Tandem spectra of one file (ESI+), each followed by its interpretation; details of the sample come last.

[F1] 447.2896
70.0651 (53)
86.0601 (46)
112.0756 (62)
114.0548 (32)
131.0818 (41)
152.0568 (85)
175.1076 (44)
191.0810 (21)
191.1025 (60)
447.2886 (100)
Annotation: By mass alone: 131.0818 C5H11N2O2+, 114.0548 C5H8NO2+, 112.0756 C6H10NO+, 86.0601 C4H8NO+, 70.0651 C4H8N+. No confident formula. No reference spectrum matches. Retention 655 s.

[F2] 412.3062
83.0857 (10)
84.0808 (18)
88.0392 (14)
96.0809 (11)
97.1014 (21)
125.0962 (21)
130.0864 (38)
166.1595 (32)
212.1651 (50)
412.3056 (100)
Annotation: Tentative formulas, best first: C23H42NO5+ 0.88. If C23H42NO5+: fragments: 212.1651 C12H22NO2+, 166.1595 C11H20N+, 130.0864 C6H12NO2+, 125.0962 C8H13O+, 97.1014 C7H13+, 96.0809 C6H10N+, 88.0392 C3H6NO2+, 84.0808 C5H10N+, 83.0857 C6H11+. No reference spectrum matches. Retention 558 s.

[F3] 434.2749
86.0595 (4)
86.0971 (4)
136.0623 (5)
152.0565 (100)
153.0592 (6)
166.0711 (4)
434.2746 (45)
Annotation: C22H36N5O4+; most likely C22H35N5O4 as [M+H]+. No structure assigned. Estimated probability 0.87. Retention 551 s.
Structure candidates for C22H35N5O4 [M+H]+, most likely first: O=C(O)CCCCCCCCCCCCCCCC(=O)Nc1nc2[nH]cnc2c(=O)[nH]1 (in silico), p=0.20; something else, p=0.80
Peaks: m/z 434.2746 C22H36N5O4+ (precursor); m/z 152.0565 C5H6N5O+; m/z 136.0623 C5H6N5+; m/z 86.0595 C4H8NO+

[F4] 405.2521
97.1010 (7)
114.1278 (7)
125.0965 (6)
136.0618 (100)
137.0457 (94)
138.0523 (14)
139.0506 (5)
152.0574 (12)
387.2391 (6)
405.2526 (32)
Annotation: By mass alone: 137.0457 C5H5N4O+, 136.0618 C5H6N5+, 125.0965 C8H13O+, 114.1278 C7H16N+, 97.1010 C7H13+. No confident formula. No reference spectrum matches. Retention 528 s.

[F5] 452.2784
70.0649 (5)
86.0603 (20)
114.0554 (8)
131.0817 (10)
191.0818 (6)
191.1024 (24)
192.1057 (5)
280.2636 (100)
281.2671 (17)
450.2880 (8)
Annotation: By mass alone: 131.0817 C5H11N2O2+, 114.0554 C5H8NO2+, 86.0603 C4H8NO+, 70.0649 C4H8N+. Tentative formulas, best first: C20H42N3O6S+ 0.11. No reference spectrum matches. Retention 665 s.

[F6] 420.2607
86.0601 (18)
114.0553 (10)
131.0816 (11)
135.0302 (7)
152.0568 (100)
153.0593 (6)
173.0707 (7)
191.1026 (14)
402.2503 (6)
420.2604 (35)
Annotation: Best ion formula, uncertain: C21H34N5O4+. A better scan would help confirm this. Estimated probability 0.66. Retention 539 s.
Structure candidates for C21H33N5O4 [M+H]+, most likely first: O=C(O)CCCCCCCCCCCCCCC(=O)Nc1nc2[nH]cnc2c(=O)[nH]1 (in silico), p=0.10; something else, p=0.90
Peaks: m/z 420.2604 C21H34N5O4+ (precursor); m/z 402.2503 C21H32N5O3+ (loss of H2O); m/z 191.1026 C7H15N2O4+; m/z 173.0707 C10H9N2O+; m/z 152.0568 C5H6N5O+; m/z 135.0302 C5H3N4O+; m/z 131.0816 C5H11N2O2+; m/z 114.0553 C5H8NO2+; m/z 86.0601 C4H8NO+

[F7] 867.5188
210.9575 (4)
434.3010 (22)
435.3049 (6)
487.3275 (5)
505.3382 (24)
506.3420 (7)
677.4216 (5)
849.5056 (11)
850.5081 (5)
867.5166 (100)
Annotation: Mass differences fit H2O to 849.5056. No confident formula. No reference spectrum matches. Retention 571 s.

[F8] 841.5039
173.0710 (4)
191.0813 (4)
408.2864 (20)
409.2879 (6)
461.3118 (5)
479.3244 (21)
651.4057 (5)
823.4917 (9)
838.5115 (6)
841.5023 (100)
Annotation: Mass differences fit H2O to 823.4917. No confident formula. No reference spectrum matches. Retention 541 s.

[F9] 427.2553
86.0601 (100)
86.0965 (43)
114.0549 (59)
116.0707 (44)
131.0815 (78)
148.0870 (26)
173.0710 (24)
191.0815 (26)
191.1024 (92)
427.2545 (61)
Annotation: By mass alone: 148.0870 C8H10N3+, 131.0815 C5H11N2O2+, 116.0707 C5H10NO2+, 114.0549 C5H8NO2+, 86.0965 C5H12N+, 86.0601 C4H8NO+. Tentative formulas, best first: C20H35N4O6+ 0.21. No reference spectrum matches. Retention 544 s.

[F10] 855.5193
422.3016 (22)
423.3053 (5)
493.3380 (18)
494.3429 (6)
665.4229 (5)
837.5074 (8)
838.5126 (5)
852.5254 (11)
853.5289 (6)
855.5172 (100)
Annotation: Mass differences fit H2O to 837.5074. No confident formula. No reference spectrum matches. Retention 568 s.

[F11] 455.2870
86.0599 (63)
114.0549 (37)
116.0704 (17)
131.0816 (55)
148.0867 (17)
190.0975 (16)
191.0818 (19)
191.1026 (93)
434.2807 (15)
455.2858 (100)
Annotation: By mass alone: 148.0867 C8H10N3+, 131.0816 C5H11N2O2+, 116.0704 C5H10NO2+, 114.0549 C5H8NO2+, 86.0599 C4H8NO+. Tentative formulas, best first: C22H39N4O6+ 0.10. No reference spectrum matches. Retention 657 s.

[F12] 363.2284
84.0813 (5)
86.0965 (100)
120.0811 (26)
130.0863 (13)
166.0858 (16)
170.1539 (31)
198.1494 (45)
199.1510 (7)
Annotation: Tentative formulas, best first: C20H31N2O4+ 0.67. The first would be C20H30N2O4 as [M+H]+. If C20H31N2O4+: fragment formulas: 198.1494 C11H20NO2+, 170.1539 C10H20NO+, 166.0858 C9H12NO2+, 130.0863 C6H12NO2+, 120.0811 C8H10N+, 86.0965 C5H12N+, 84.0813 C5H10N+. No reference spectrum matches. Retention 561 s.

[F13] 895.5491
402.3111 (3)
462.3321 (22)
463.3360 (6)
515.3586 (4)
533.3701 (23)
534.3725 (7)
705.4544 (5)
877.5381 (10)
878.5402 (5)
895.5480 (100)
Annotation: Tentatively Pseudoalteropeptide A, CCCCCCC=CCCCCCCCC(=O)NC(Cc1cnc[nH]1)C(O)CC(O)CC(=O)NC(C)C(=O)NC(CCCN(O)C(C)=O)C(=O)NC(CCCN(O)C(C)=O)C(=O)O or a related isomer (C43H74N8O12, [M+H]+). Estimated probability 0.52. Retention 626 s.
Structure candidates for C43H74N8O12 [M+H]+, most likely first: Pseudoalteropeptide A, CCCCCCC=CCCCCCCCC(=O)NC(Cc1cnc[nH]1)C(O)CC(O)CC(=O)NC(C)C(=O)NC(CCCN(O)C(C)=O)C(=O)NC(CCCN(O)C(C)=O)C(=O)O, p=0.37; something else, p=0.63
Peaks: m/z 895.5480 C43H75N8O12+ (precursor); m/z 877.5381 C43H73N8O11+ (loss of H2O); m/z 402.3111 C24H40N3O2+

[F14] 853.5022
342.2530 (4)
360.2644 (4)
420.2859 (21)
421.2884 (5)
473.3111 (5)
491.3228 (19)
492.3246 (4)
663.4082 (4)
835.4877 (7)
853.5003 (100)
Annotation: No confident formula. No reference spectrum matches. Retention 546 s.

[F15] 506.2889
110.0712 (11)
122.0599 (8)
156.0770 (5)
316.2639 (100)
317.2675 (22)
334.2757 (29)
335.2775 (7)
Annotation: By mass alone: 122.0599 C7H8NO+, 110.0712 C5H8N3+. No confident formula. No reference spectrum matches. Retention 664 s.

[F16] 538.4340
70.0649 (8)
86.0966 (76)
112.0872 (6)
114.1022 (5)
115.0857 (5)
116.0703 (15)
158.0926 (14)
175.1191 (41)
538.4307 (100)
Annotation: By mass alone: 116.0703 C5H10NO2+, 114.1022 C5H12N3+, 86.0966 C5H12N+, 70.0649 C4H8N+. No confident formula. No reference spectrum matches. Retention 811 s.

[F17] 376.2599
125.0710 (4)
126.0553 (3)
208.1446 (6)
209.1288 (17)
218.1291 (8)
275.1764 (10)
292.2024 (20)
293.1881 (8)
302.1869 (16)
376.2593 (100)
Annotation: Likely CC(C)(C)C(=O)Nc1cc(NC(=O)C(C)(C)C)cc(NC(=O)C(C)(C)C)c1 (C21H33N3O3, [M+H]+). Class: Benzene and substituted derivatives. Estimated probability 0.71. Retention 631 s.
Structure candidates for C21H33N3O3 [M+H]+, most likely first: CC(C)(C)C(=O)Nc1cc(NC(=O)C(C)(C)C)cc(NC(=O)C(C)(C)C)c1, p=0.71; something else, p=0.29
Peaks: m/z 376.2593 C21H34N3O3+ (precursor); m/z 302.1869 C17H24N3O2+ (loss of C4H10O); m/z 293.1881 C19H23N3+•; m/z 292.2024 C16H26N3O2+ (piece *Nc1cc(NC(=O)C(C)(C)C)cc(NC(=O)C(C)(C)C)c1); m/z 275.1764 C16H23N2O2+ (piece *c1cc(NC(=O)C(C)(C)C)cc(NC(=O)C(C)(C)C)c1); m/z 218.1291 C12H16N3O+; m/z 209.1288 C11H17N2O2+; m/z 208.1446 C11H18N3O+; m/z 126.0553 C6H8NO2+; m/z 125.0710 C6H9N2O+

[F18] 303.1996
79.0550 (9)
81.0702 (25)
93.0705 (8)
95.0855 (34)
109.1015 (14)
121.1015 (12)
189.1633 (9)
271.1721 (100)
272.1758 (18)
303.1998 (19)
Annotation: Mass differences fit CH4O to 271.1721. By mass alone: 109.1015 C8H13+, 95.0855 C7H11+, 93.0705 C7H9+, 81.0702 C6H9+. Tentative formulas, best first: C16H31O3S+ 0.45. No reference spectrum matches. Retention 679 s.

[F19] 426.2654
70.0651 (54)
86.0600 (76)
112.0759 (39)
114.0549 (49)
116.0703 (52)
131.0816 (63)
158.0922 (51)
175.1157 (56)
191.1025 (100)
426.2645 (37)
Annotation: By mass alone: 158.0922 C6H12N3O2+, 131.0816 C5H11N2O2+, 116.0703 C5H10NO2+, 114.0549 C5H8NO2+, 112.0759 C6H10NO+, 86.0600 C4H8NO+, 70.0651 C4H8N+. No confident formula. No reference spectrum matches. Retention 570 s.

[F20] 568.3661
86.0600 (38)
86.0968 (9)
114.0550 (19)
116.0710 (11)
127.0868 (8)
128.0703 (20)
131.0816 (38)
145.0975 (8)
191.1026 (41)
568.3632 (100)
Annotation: By mass alone: 145.0975 C6H13N2O2+, 131.0816 C5H11N2O2+, 128.0703 C6H10NO2+, 127.0868 C6H11N2O+, 116.0710 C5H10NO2+, 114.0550 C5H8NO2+, 86.0968 C5H12N+, 86.0600 C4H8NO+. No confident formula. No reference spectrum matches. Retention 734 s.

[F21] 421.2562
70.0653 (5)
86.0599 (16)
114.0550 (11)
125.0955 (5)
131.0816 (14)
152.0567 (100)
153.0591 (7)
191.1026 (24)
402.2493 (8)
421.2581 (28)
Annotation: By mass alone: 131.0816 C5H11N2O2+, 114.0550 C5H8NO2+, 86.0599 C4H8NO+, 70.0653 C4H8N+. No confident formula. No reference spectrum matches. Retention 538 s.

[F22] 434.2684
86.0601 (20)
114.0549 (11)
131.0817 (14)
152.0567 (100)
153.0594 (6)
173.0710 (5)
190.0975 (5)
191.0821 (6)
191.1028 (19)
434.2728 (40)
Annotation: By mass alone: 131.0817 C5H11N2O2+, 114.0549 C5H8NO2+, 86.0601 C4H8NO+. No confident formula. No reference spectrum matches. Retention 564 s.

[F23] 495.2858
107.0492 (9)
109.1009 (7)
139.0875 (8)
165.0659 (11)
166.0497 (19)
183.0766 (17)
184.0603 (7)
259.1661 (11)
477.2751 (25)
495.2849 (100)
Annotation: C29H39N2O5+; most likely C29H38N2O5 as [M+H]+. No structure assigned. Estimated probability 0.74. Retention 634 s.
Structure candidates for C29H38N2O5 [M+H]+, most likely first: Ikarugamycin epoxide, CCC1C(C)CC2C3CC4C=CC(O)=C5C(=O)NC(CCCNC(=O)C=CCC4C3C3OC3C12)C5=O, p=0.09; Xanthobaccin C, CCC1CC2CC3C4CC=CC(=O)NCCCC5NC(=O)C(=C5O)C(=O)C=CC4CC(=O)C3C2C1C, p=0.07; something else, p=0.84
Peaks: m/z 495.2849 C29H39N2O5+ (precursor); m/z 477.2751 C29H37N2O4+ (loss of H2O); m/z 259.1661 C12H23N2O4+; m/z 184.0603 C8H10NO4+; m/z 183.0766 C8H11N2O3+; m/z 166.0497 C8H8NO3+; m/z 165.0659 C8H9N2O2+; m/z 109.1009 C8H13+; m/z 107.0492 C7H7O+

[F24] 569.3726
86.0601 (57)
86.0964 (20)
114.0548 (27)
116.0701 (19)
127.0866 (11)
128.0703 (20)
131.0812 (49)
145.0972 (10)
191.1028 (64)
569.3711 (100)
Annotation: By mass alone: 145.0972 C6H13N2O2+, 131.0812 C5H11N2O2+, 128.0703 C6H10NO2+, 127.0866 C6H11N2O+, 116.0701 C5H10NO2+, 114.0548 C5H8NO2+, 86.0964 C5H12N+, 86.0601 C4H8NO+. No confident formula. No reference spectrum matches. Retention 764 s.

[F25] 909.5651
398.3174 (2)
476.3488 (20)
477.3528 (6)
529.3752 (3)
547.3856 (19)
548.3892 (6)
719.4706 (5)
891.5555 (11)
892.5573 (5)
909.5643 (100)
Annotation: C44H77N8O12+; most likely C44H76N8O12 as [M+H]+. No structure assigned. Estimated probability 0.85. Retention 660 s.
Structure candidates for C44H76N8O12 [M+H]+, most likely first: CCCCCCCC=CCCCCCCCC(=O)NC(Cc1cnc[nH]1)C(O)CC(O)CC(=O)NC(C)C(=O)NC(CCCN(O)C(C)=O)C(=O)NC(CCCN(O)C(C)=O)C(=O)O (in silico), p=0.11; something else, p=0.89
Peaks: m/z 909.5643 C44H77N8O12+ (precursor); m/z 891.5555 C44H75N8O11+ (loss of H2O)

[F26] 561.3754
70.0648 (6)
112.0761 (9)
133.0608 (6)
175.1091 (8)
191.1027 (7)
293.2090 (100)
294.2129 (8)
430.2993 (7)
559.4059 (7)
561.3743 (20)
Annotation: By mass alone: 112.0761 C6H10NO+, 70.0648 C4H8N+. No confident formula. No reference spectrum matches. Retention 791 s.

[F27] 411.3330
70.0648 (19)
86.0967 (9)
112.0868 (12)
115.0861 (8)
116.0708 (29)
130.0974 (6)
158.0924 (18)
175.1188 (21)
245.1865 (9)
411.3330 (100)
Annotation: A weak lead: FA 16:1 amide of arginine, C22H42N4O3, [M+H]+. Estimated probability 0.64. Retention 712 s.
Peaks: m/z 411.3330 C22H43N4O3+ (precursor); m/z 245.1865 C12H25N2O3+; m/z 175.1188 C6H15N4O2+; m/z 158.0924 C6H12N3O2+; m/z 130.0974 C5H12N3O+; m/z 116.0708 C5H10NO2+; m/z 115.0861 C5H11N2O+; m/z 112.0868 C5H10N3+; m/z 86.0967 C5H12N+; m/z 70.0648 C4H8N+

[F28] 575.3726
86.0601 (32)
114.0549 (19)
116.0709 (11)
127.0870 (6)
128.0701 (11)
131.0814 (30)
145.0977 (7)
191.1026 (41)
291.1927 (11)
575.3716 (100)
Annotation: By mass alone: 131.0814 C5H11N2O2+, 127.0870 C6H11N2O+, 116.0709 C5H10NO2+, 114.0549 C5H8NO2+, 86.0601 C4H8NO+. No confident formula. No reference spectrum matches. Retention 757 s.

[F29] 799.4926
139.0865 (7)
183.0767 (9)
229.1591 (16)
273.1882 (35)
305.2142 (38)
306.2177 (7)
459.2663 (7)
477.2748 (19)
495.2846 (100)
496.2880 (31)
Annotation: By mass alone: 139.0865 C7H11N2O+. No confident formula. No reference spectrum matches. Retention 724 s.

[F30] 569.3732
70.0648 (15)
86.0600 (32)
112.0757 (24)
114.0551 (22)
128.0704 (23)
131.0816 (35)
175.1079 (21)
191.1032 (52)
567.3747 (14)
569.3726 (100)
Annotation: By mass alone: 131.0816 C5H11N2O2+, 128.0704 C6H10NO2+, 114.0551 C5H8NO2+, 112.0757 C6H10NO+, 86.0600 C4H8NO+, 70.0648 C4H8N+. No confident formula. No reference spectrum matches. Retention 789 s.

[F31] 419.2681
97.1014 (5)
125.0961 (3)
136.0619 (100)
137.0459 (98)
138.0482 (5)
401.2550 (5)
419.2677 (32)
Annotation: By mass alone: 137.0459 C5H5N4O+, 97.1014 C7H13+. No confident formula. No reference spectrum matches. Retention 594 s.

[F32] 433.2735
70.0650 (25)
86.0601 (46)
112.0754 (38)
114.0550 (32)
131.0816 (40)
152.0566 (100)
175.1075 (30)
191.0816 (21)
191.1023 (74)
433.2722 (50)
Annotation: By mass alone: 131.0816 C5H11N2O2+, 114.0550 C5H8NO2+, 112.0754 C6H10NO+, 86.0601 C4H8NO+, 70.0650 C4H8N+. No confident formula. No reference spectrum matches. Retention 599 s.

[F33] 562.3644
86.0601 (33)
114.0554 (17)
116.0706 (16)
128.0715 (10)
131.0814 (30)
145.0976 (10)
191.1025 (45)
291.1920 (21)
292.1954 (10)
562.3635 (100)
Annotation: By mass alone: 131.0814 C5H11N2O2+, 116.0706 C5H10NO2+, 114.0554 C5H8NO2+, 86.0601 C4H8NO+. No confident formula. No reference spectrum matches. Retention 735 s.

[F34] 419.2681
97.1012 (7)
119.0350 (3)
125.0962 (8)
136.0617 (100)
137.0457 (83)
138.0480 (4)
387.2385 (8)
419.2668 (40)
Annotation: By mass alone: 137.0457 C5H5N4O+, 136.0617 C5H6N5+, 125.0962 C8H13O+, 97.1012 C7H13+. No confident formula. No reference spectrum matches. Retention 640 s.

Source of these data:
Organism: Pseudoalteromonas
Mass spectrometer: impact II
Study design: Reference dataset of bacterial culture extracts contributed to the microbeMASST library. It includes Burkholderia thailandensis isolates grown in culture and Vibrio coralliilyticus and Pseudoalteromonas strains isolated from coral. Culture medium blanks are included.
Preparation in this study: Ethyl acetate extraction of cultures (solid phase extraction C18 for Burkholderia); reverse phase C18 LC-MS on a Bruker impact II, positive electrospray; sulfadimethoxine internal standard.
Material: bacterial culture from coral isolate
Extract: fresh (wet) material
Tags: microbeMAAST, Burkholderia, Virbrio
